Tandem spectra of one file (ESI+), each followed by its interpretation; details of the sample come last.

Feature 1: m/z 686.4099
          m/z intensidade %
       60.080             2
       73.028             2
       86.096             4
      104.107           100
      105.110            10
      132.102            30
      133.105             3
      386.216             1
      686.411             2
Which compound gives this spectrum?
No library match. Tentative formulas, best first: C35H60NO12+ (score 0.63, explains 81%). Low-mass fragments fit 132.102 C6H14NO2+, 104.107 C5H14NO+. Retention time: 10.9 min.

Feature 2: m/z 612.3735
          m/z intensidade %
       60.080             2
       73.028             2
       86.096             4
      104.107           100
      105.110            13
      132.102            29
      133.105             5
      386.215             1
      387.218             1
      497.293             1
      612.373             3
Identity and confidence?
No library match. Tentative formulas, best first: C32H54NO10+ (score 0.78, explains 73%). Low-mass fragments fit 132.102 C6H14NO2+, 104.107 C5H14NO+. Retention time: 10.9 min.

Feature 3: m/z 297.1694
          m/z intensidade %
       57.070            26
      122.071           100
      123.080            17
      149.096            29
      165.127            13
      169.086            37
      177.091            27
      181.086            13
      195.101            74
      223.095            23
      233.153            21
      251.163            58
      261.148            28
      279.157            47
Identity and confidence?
Ion C16H25O5+, likely [M+H]+ of C16H24O5; structure open. Estimated probability 0.83. Retention time: 10.9 min.
Peaks: m/z 57.070 C4H9+; m/z 123.080 C8H11O+; m/z 149.096 C10H13O+; m/z 165.127 C11H17O+; m/z 169.086 C9H13O3+; m/z 177.091 C11H13O2+; m/z 181.086 C10H13O3+; m/z 195.101 C11H15O3+; m/z 223.095 C12H15O4+ loss of C4H10O; m/z 233.153 C15H21O2+ loss of CH2O2 + H2O; m/z 251.163 C15H23O3+ loss of CH2O2; m/z 261.148 C16H21O3+ loss of 2 H2O

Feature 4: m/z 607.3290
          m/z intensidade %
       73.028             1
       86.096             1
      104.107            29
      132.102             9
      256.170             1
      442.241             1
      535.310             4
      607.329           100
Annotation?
Composition C27H52NaO13+; not identified further. Another ion of the same compound would help confirm this. Retention time: 11.0 min.

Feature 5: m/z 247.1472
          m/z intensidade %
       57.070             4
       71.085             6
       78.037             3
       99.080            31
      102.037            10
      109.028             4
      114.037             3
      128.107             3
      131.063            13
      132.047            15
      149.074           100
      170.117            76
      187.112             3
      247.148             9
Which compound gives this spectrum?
[M+H]+ of C11H22N2O2S; best candidate, uncertain: CC(C)(C)CC(=O)NCCC(=O)NCCS. Estimated probability 0.60. Retention time: 11.0 min.
Possible structures for C11H22N2O2S [M+H]+ (probability): CC(C)(C)CC(=O)NCCC(=O)NCCS (0.60); something else (0.40)
Peaks: m/z 57.070 C4H9+; m/z 71.085 C5H11+; m/z 99.080 C6H11O+; m/z 102.037 C4H8NS+; m/z 131.063 C5H11N2S+; m/z 132.047 C5H10NOS+; m/z 149.074 C5H13N2OS+ loss of C6H10O; m/z 170.117 C9H16NO2+ loss of C2H7NS; m/z 247.148 C11H23N2O2S+ (precursor)

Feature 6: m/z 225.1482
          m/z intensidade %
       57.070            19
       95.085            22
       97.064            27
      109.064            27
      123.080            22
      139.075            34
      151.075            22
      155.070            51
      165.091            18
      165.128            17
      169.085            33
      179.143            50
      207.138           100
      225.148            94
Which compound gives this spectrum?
Ion C13H21O3+, likely [M+H]+ of C13H20O3; structure open. A better scan would help confirm this. Estimated probability 0.78. Retention time: 11.1 min.
Possible structures for C13H20O3 [M+H]+ (probability): Cadopherone D, CCC(C)C1=C2C(=O)OCC2C(C)C(C)O1 (0.06); Cadopherone A, CCC(C)C1=C2C(=O)OC(C)C(C)C2CO1 (0.04); something else (0.90)
Peaks: m/z 57.070 C4H9+; m/z 95.085 C7H11+; m/z 97.064 C6H9O+; m/z 109.064 C7H9O+; m/z 123.080 C8H11O+; m/z 139.075 C8H11O2+ loss of C5H10O; m/z 151.075 C9H11O2+ loss of C4H10O; m/z 155.070 C8H11O3+ loss of C5H10; m/z 165.091 C10H13O2+ loss of C3H8O; m/z 165.128 C11H17O+ loss of C2H4O2; m/z 169.085 C9H13O3+ loss of C4H8; m/z 179.143 C12H19O+ loss of CH2O2; m/z 207.138 C13H19O2+ loss of H2O; m/z 225.148 C13H21O3+ (precursor)

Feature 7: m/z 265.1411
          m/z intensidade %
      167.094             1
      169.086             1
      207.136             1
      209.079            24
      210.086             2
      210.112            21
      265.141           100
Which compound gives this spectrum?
Ion C13H22NaO4+, likely [M+Na]+ of C13H22O4; structure open. Estimated probability 0.80. Retention time: 11.4 min.
Peaks: m/z 209.079 C9H14NaO4+ loss of C4H8; m/z 265.141 C13H22NaO4+ (precursor)

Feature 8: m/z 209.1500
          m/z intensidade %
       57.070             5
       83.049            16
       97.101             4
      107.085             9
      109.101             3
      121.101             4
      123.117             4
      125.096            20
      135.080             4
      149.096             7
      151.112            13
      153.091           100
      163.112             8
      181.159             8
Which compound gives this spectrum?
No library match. No confident formula. Retention time: 11.4 min.

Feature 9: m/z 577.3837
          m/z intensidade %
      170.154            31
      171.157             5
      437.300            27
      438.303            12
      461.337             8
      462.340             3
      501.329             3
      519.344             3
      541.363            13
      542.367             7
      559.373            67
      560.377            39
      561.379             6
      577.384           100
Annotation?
Best ion formula, uncertain: C32H53N2O7+. Estimated probability 0.66. Retention time: 11.5 min.
Peaks: m/z 170.154 C10H20NO+; m/z 437.300 C24H41N2O5+; m/z 461.337 C27H45N2O4+; m/z 519.344 C29H47N2O6+ loss of C3H6O; m/z 541.363 C32H49N2O5+ loss of 2 H2O; m/z 559.373 C32H51N2O6+ loss of H2O; m/z 577.384 C32H53N2O7+ (precursor)

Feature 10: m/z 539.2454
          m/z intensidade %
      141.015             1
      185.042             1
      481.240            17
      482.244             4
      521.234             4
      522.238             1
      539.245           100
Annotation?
Ion C25H40NaO11+, likely [M+Na]+ of C25H40O11; structure open. Estimated probability 0.84. Retention time: 11.6 min.
Peaks: m/z 185.042 C6H10NaO5+; m/z 481.240 C23H38NaO9+ loss of C2H2O2; m/z 521.234 C25H38NaO10+ loss of H2O; m/z 539.245 C25H40NaO11+ (precursor)

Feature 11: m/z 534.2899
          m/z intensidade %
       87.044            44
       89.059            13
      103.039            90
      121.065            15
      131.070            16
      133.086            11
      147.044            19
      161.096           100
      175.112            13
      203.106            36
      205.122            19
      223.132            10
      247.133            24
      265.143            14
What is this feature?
Ion C25H44NO11+, likely [M+NH4]+ of C25H40O11; structure open. Estimated probability 0.77. Retention time: 11.6 min.
Peaks: m/z 87.044 C4H7O2+; m/z 89.059 C4H9O2+; m/z 103.039 C4H7O3+; m/z 121.065 C8H9O+; m/z 131.070 C6H11O3+; m/z 133.086 C6H13O3+; m/z 147.044 C9H7O2+; m/z 161.096 C11H13O+; m/z 175.112 C12H15O+; m/z 203.106 C13H15O2+; m/z 205.122 C13H17O2+; m/z 223.132 C13H19O3+; m/z 247.133 C15H19O3+; m/z 265.143 C15H21O4+

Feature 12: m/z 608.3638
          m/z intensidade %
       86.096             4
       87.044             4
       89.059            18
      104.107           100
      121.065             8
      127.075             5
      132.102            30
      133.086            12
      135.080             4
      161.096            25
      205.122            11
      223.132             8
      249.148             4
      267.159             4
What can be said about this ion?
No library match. Tentative formulas, best first: C29H54NO12+ (score 0.65, explains 97%). Under C29H54NO12+: fragment formulas: 267.159 C15H23O4+, 249.148 C15H21O3+, 223.132 C13H19O3+, 205.122 C13H17O2+, 161.096 C11H13O+, 135.080 C9H11O+, 133.086 C6H13O3+, 127.075 C7H11O2+, 121.065 C8H9O+, 89.059 C4H9O2+, 87.044 C4H7O2+. Retention time: 11.7 min.

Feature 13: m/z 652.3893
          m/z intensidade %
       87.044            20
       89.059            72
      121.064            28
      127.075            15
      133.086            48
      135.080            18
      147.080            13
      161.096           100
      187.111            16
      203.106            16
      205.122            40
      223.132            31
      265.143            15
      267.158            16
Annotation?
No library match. Tentative formulas, best first: C31H58NO13+ (score 0.72, explains 100%). If right, neutral C31H54O13, [M+NH4]+. Under C31H58NO13+: main product ions: 267.158 C15H23O4+, 265.143 C15H21O4+, 223.132 C13H19O3+, 205.122 C13H17O2+, 203.106 C13H15O2+, 187.111 C13H15O+, 161.096 C11H13O+, 147.080 C10H11O+, 135.080 C9H11O+, 133.086 C6H13O3+, 127.075 C7H11O2+, 121.064 C8H9O+, 89.059 C4H9O2+, 87.044 C4H7O2+. Retention time: 11.9 min.

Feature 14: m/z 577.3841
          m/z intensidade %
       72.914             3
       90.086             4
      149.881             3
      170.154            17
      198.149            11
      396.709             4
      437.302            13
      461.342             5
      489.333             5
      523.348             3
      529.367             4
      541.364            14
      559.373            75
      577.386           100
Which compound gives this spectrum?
Best ion formula, uncertain: C32H53N2O7+. Estimated probability 0.66. Retention time: 12.0 min.
Peaks: m/z 170.154 C10H20NO+; m/z 198.149 C11H20NO2+; m/z 437.302 C24H41N2O5+; m/z 489.333 C28H45N2O5+ loss of C4H8O2; m/z 541.364 C32H49N2O5+ loss of 2 H2O; m/z 559.373 C32H51N2O6+ loss of H2O; m/z 577.386 C32H53N2O7+ (precursor)

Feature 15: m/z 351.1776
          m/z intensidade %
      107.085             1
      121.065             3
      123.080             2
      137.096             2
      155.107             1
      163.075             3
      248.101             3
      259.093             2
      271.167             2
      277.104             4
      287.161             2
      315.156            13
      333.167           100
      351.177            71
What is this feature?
Best ion formula, uncertain: C17H28NaO6+. Estimated probability 0.81. Retention time: 12.0 min.
Peaks: m/z 333.167 C17H26NaO5+ loss of H2O; m/z 351.177 C17H28NaO6+ (precursor)

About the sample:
Organism or sample type: Ostreopsis
MS platform: LTQ Orbitrap Elite
Extract: PPL solid phase extraction at pH 8
Material: culture supernatant
Title: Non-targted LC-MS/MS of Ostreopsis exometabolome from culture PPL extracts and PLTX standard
Keywords: Ostreopsis, DOM, exometabolome
MassIVE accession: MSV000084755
